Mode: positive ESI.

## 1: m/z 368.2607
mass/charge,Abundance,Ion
81.0687,4.7,C6H9+
91.0543,14.9,C7H7+
93.0703,6.2,C7H9+
105.0454,5.1,
105.0694,9.4,C8H9+
117.0689,10.3,C9H9+
119.0856,5.3,C9H11+
122.0980,5.3,C8H12N+
131.0840,4.7,C10H11+
133.1009,5.8,C10H13+
134.0967,5.7,C9H12N+
146.0972,12.5,C10H12N+
186.1275,6.5,C13H16N+
368.2589,100.0,precursor
Assignment: Best ion formula, uncertain: C24H34NO2+. This ion alone may not settle the call. Eluted at 246 s.

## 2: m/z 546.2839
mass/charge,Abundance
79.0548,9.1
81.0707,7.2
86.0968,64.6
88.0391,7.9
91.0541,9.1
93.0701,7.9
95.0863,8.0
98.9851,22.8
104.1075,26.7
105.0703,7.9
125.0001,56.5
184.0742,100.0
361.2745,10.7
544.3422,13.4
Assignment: By mass alone: 104.1075 C5H14NO+, 95.0863 C7H11+, 88.0391 C3H6NO2+, 86.0968 C5H12N+, 81.0707 C6H9+. Often a marker: 104.1075 (choline); isomers are possible. Formula candidates: C26H45NO9P+ (score 0.14, explains 92%). Eluted at 251 s.

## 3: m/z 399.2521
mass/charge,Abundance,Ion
79.0539,33.5,C6H7+
85.0294,33.5,C4H5O2+
91.0547,49.3,C7H7+
98.9850,61.9,H4O4P+
107.0850,24.6,C8H11+
109.1058,12.6,
123.0530,16.3,
125.0004,25.5,C2H6O4P+
129.0635,12.9,
133.0769,13.8,
140.9851,14.9,
184.0775,14.0,
299.1629,55.0,C12H28O6P+
399.2478,100.0,precursor
Assignment: Tentatively Tri(butoxyethyl)phosphate, CCCCOCCOP(=O)(OCCOCCCC)OCCOCCCC (C18H39O7P, [M+H]+). Eluted at 251 s.
Possible structures for C18H39O7P [M+H]+ (probability): Tri(butoxyethyl)phosphate, CCCCOCCOP(=O)(OCCOCCCC)OCCOCCCC (65%); not listed (35%)

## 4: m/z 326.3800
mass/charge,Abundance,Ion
79.0561,1.1,
81.0697,2.5,
91.0556,3.9,
93.0686,1.3,
95.0859,1.7,
105.0709,2.1,
129.0700,1.1,
131.0872,1.3,
143.0864,1.2,
157.1045,1.3,
184.2079,4.5,C12H26N+
186.2230,27.5,C12H28N+
187.2283,1.5,
326.3792,100.0,precursor
Assignment: Tentatively Didecyl-dimethylammonium, CCCCCCCCCC[N+](C)(C)CCCCCCCCCC or a related isomer (C22H48N, [M]+). Likely class: Organonitrogen compounds. Eluted at 254 s.
Possible structures for C22H48N [M]+ (probability): Didecyl-dimethylammonium, CCCCCCCCCC[N+](C)(C)CCCCCCCCCC (61%); not listed (39%)

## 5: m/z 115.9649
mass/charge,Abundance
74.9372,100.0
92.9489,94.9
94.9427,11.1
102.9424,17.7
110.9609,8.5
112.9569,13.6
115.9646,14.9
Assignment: Reads as inorganic or metal-containing ion. Eluted at 255 s.

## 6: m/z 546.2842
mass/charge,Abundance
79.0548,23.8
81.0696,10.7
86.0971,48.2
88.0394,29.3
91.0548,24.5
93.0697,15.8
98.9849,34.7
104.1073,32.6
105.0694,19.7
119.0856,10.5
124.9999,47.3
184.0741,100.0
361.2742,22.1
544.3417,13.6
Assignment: By mass alone: 104.1073 C5H14NO+, 88.0394 C3H6NO2+, 86.0971 C5H12N+. Often a marker: 104.1073 (choline); isomers are possible. Formula candidates: C26H45NO9P+ (score 0.24, explains 90%). Eluted at 257 s.

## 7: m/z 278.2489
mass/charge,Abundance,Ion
79.0548,53.9,C6H7+
81.0703,100.0,C6H9+
91.0538,17.8,C7H7+
93.0694,27.5,C7H9+
95.0855,23.5,C7H11+
105.0711,26.5,C8H9+
107.0825,14.6,
120.0814,14.0,C8H10N+
130.0768,15.2,
131.0889,11.8,
137.1340,13.6,C10H17+
143.0870,10.6,C11H11+
149.0220,33.1,
154.9426,10.4,
Assignment: Best ion formula, uncertain: C18H32NO+. Eluted at 262 s.

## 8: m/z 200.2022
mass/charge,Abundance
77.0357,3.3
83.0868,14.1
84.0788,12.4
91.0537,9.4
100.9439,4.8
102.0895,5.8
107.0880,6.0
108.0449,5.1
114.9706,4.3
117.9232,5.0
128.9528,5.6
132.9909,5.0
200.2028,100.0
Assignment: Best ion formula, uncertain: C12H26NO+. This scan alone may not settle the call. Eluted at 262 s.

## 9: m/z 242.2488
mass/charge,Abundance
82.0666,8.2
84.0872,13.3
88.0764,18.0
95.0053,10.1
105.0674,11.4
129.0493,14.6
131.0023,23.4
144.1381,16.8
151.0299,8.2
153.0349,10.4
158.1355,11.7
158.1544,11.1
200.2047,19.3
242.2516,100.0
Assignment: By mass alone: 88.0764 C4H10NO+. Eluted at 265 s.

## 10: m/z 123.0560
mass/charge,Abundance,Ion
78.0346,15.0,C5H4N+
79.0407,2.7,
80.0497,83.6,C5H6N+
81.0534,2.0,
96.0440,23.1,C5H6NO+
98.9409,2.2,
106.0310,9.8,
123.0554,100.0,precursor
Assignment: [M+H]+ of C6H6N2O, probably Nicotinamide, NC(=O)c1cccnc1. Likely class: Pyridines and derivatives. Eluted at 266 s.
Possible structures for C6H6N2O [M+H]+ (probability): Nicotinamide, NC(=O)c1cccnc1 (90%); not listed (10%)

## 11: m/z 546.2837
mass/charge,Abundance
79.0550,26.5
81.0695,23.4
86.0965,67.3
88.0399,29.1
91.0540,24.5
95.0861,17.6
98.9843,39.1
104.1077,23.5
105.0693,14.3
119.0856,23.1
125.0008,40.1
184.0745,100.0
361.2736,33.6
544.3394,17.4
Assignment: By mass alone: 104.1077 C5H14NO+, 88.0399 C3H6NO2+, 86.0965 C5H12N+, 79.0550 C6H7+. Often a marker: 104.1077 (choline); isomers are possible. Formula candidates: C26H45NO9P+ (score 0.13, explains 93%). Eluted at 266 s.

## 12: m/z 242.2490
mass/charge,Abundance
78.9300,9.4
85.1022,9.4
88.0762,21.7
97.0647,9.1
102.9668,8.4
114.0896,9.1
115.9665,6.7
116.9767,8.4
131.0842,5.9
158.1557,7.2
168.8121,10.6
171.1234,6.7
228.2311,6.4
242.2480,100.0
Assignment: Best ion formula, uncertain: C15H32NO+. This scan alone may not settle the call. Eluted at 266 s.

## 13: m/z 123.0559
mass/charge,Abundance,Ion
78.0352,18.3,C5H4N+
80.0495,55.6,C5H6N+
80.9294,1.3,
81.0468,2.0,
96.0451,11.4,C5H6NO+
99.9427,1.3,
105.0455,2.0,
106.0307,3.2,C6H4NO+
107.0340,1.2,
123.0556,100.0,precursor
Assignment: [M+H]+ of C6H6N2O, probably Nicotinamide, NC(=O)c1cccnc1. Likely class: Pyridines and derivatives. Eluted at 267 s.
Possible structures for C6H6N2O [M+H]+ (probability): Nicotinamide, NC(=O)c1cccnc1 (90%); not listed (10%)

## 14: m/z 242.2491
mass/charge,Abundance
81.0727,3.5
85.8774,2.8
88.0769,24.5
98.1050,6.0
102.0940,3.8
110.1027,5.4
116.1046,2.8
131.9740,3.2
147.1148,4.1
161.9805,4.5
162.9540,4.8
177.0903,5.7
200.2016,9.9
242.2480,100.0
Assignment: C15H32NO+; most likely C15H31NO as [M+H]+. No structure assigned. Eluted at 267 s.

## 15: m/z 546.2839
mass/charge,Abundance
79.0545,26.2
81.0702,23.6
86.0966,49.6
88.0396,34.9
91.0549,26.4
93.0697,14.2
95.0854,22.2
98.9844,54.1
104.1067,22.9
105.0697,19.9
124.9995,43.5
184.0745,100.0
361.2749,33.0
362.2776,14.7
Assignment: By mass alone: 104.1067 C5H14NO+, 88.0396 C3H6NO2+, 86.0966 C5H12N+. Often a marker: 104.1067 (choline); isomers are possible. Eluted at 268 s.

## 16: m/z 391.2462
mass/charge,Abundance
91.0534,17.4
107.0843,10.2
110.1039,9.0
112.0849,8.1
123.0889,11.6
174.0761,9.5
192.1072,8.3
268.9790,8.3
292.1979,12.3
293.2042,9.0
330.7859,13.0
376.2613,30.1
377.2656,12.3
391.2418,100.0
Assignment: Best ion formula, uncertain: C21H36NaO5+. This ion alone may not settle the call. Eluted at 268 s.

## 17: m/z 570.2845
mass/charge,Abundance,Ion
79.0546,40.9,C6H7+
81.0707,28.9,C6H9+
86.0970,44.3,C5H12N+
88.0394,56.5,C3H6NO2+
91.0551,45.6,C7H7+
93.0715,23.7,C7H9+
98.9849,58.7,H4O4P+
104.1078,36.4,C5H14NO+
105.0701,22.0,C8H9+
125.0004,32.1,C2H6O4P+
131.0858,23.8,C10H11+
184.0742,100.0,
385.2731,30.2,
387.2861,18.8,
Assignment: A weak lead: LPS 22:6, C28H44NO9P, [M+H]+. Eluted at 269 s.

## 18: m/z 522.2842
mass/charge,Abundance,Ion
79.0541,7.1,C6H7+
81.0706,19.3,C6H9+
86.0969,56.8,C5H12N+
88.0402,11.8,C3H6NO2+
95.0854,12.3,C7H11+
98.9845,40.7,H4O4P+
104.1074,22.3,C5H14NO+
125.0001,47.5,C2H6O4P+
184.0743,100.0,
185.0774,8.7,
337.2746,29.7,C21H37O3+
338.2765,8.2,
339.2895,16.8,C21H39O3+
520.3374,6.6,
Assignment: A weak lead: LPS 18:2, C24H44NO9P, [M+H]+. This scan alone may not settle the call. Eluted at 269 s.

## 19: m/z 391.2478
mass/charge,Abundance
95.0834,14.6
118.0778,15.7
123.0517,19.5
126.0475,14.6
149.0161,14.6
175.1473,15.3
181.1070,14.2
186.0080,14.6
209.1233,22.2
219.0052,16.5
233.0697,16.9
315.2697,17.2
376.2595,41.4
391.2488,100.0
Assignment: Best ion formula, uncertain: C21H36NaO5+. This ion alone may not settle the call. Eluted at 270 s.

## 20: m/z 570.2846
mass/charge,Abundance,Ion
79.0546,79.0,C6H7+
81.0702,23.9,C6H9+
86.0975,50.6,C5H12N+
88.0396,54.9,C3H6NO2+
91.0550,42.9,C7H7+
93.0708,22.3,C7H9+
95.0856,25.8,C7H11+
98.9842,61.3,H4O4P+
104.1073,20.4,C5H14NO+
105.0709,21.9,C8H9+
124.9997,56.6,C2H6O4P+
145.1014,20.7,C11H13+
184.0734,100.0,C5H15NO4P+
385.2763,34.5,
Assignment: A weak lead: LPS 22:6, C28H44NO9P, [M+H]+. This scan alone may not settle the call. Eluted at 270 s.

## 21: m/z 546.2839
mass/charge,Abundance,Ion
79.0539,46.9,
81.0708,20.0,C6H9+
86.0964,65.7,C5H12N+
88.0397,44.2,C3H6NO2+
91.0544,46.6,C7H7+
93.0710,21.0,C7H9+
95.0864,17.7,C7H11+
98.9843,73.1,
104.1079,25.0,C5H14NO+
105.0701,23.7,C8H9+
125.0000,40.2,
173.0209,17.0,
184.0736,100.0,
361.2748,43.6,
Assignment: Best ion formula, uncertain: C24H46NNaO9P+. Likely class: Glycerophospholipids. This ion alone may not settle the call. Eluted at 272 s.

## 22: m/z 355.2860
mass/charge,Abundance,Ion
79.0560,65.4,C6H7+
81.0709,100.0,C6H9+
83.0869,16.6,C6H11+
91.0542,15.6,C7H7+
93.0706,48.3,C7H9+
95.0865,75.1,C7H11+
97.0643,15.0,C6H9O+
105.0668,11.9,
109.1026,18.0,C8H13+
119.0868,15.8,C9H11+
175.1533,15.6,
245.2256,17.8,C18H29+
263.2407,16.3,
337.2767,24.2,C21H37O3+
Assignment: A weak lead: MG 18:2, C21H38O4, [M+H]+. Eluted at 273 s.

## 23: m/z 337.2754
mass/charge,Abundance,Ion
79.0562,49.8,C6H7+
81.0706,100.0,C6H9+
85.0669,20.9,C5H9O+
91.0536,22.2,C7H7+
93.0706,50.2,C7H9+
95.0883,83.7,
97.1017,23.9,C7H13+
105.0459,40.2,
105.0687,41.8,C8H9+
109.1014,68.2,C8H13+
133.0754,33.5,
144.9986,24.7,
161.1358,26.0,
337.2762,41.8,precursor
Assignment: Best ion formula, uncertain: C21H37O3+. Eluted at 273 s.

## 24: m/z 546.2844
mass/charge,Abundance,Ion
79.0545,25.9,C6H7+
81.0712,35.2,C6H9+
86.0969,60.3,C5H12N+
88.0401,60.6,C3H6NO2+
91.0549,50.0,C7H7+
93.0698,33.1,C7H9+
98.9847,65.0,
104.1088,25.4,C5H14NO+
105.0454,19.4,
105.0725,40.4,
119.0868,23.4,C9H11+
125.0004,73.0,
184.0746,100.0,
361.2747,19.7,
Assignment: Best ion formula, uncertain: C24H46NNaO9P+. This ion alone may not settle the call. Eluted at 274 s.

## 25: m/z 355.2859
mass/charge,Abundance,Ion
79.0220,16.6,
79.0552,29.9,C6H7+
81.0697,100.0,C6H9+
93.0706,31.2,C7H9+
95.0865,96.0,C7H11+
105.0482,16.2,
107.0846,11.9,C8H11+
109.1019,18.9,C8H13+
119.0862,16.9,C9H11+
123.1165,20.7,C9H15+
133.1008,11.9,C10H13+
245.2318,19.7,
263.2360,17.5,C18H31O+
337.2736,24.0,C21H37O3+
Assignment: Best ion formula, uncertain: C21H39O4+. Eluted at 274 s.

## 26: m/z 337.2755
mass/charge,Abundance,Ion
79.0531,17.7,C6H7+
81.0696,91.9,C6H9+
83.0490,21.6,C5H7O+
83.0855,20.1,C6H11+
91.0551,14.8,C7H7+
95.0839,100.0,C7H11+
105.0708,26.1,C8H9+
115.9840,13.4,
119.0833,18.4,
134.0727,14.8,
141.0750,16.3,
147.1157,14.1,C11H15+
154.9451,13.8,
337.2773,43.1,precursor
Assignment: Best ion formula, uncertain: C21H37O3+. This scan alone may not settle the call. Eluted at 275 s.
Possible structures for C21H36O3 [M+H]+ (probability): Pregnanetriol, CC(O)C1(O)CCC2C3CCC4CC(O)CCC4(C)C3CCC21C (27%); CC12CC(CO)C(O)CC1CCC1C2CCC2(C)C1CCC2(C)O (4%); not listed (69%)

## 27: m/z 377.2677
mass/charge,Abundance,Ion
77.0064,11.0,
81.0695,20.7,
87.0324,11.3,
95.0516,11.6,
95.0848,25.6,
105.0701,32.8,C8H9+
106.0486,11.6,
120.0929,15.1,
121.1015,23.1,C9H13+
129.0699,15.7,C10H9+
133.1004,19.3,
319.2025,11.3,
337.2134,15.1,
377.2673,100.0,precursor
Assignment: A weak lead: MG 18:2, C21H38O4, [M+Na]+. This ion alone may not settle the call. Eluted at 275 s.

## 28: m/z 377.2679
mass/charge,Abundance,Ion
79.0540,45.5,C6H7+
91.0561,18.4,C7H7+
92.0127,13.8,
105.0689,19.9,
117.0700,19.9,C9H9+
121.1039,16.4,
129.0713,21.0,C10H9+
131.0866,15.1,C10H11+
157.0936,17.9,
189.1620,17.4,
275.1746,26.9,
292.2058,16.1,
338.2079,28.1,
377.2660,100.0,precursor
Assignment: A weak lead: MG 18:2, C21H38O4, [M+Na]+. This ion alone may not settle the call. Eluted at 276 s.

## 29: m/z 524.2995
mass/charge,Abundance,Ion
79.0550,10.6,C6H7+
81.0689,15.4,C6H9+
83.0858,15.9,C6H11+
86.0973,34.5,C5H12N+
88.0409,25.1,C3H6NO2+
95.0865,16.9,C7H11+
98.9849,66.3,H4O4P+
104.1083,28.7,C5H14NO+
124.9993,57.8,C2H6O4P+
184.0748,100.0,
337.2756,49.4,C21H37O3+
338.2789,11.3,
339.2898,70.8,C21H39O3+
340.2959,19.0,
Assignment: A weak lead: LPS 18:1, C24H46NO9P, [M+H]+. Eluted at 278 s.

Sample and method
Species: Mus musculus
MS platform: maXis
Material: footpad tissue
Project: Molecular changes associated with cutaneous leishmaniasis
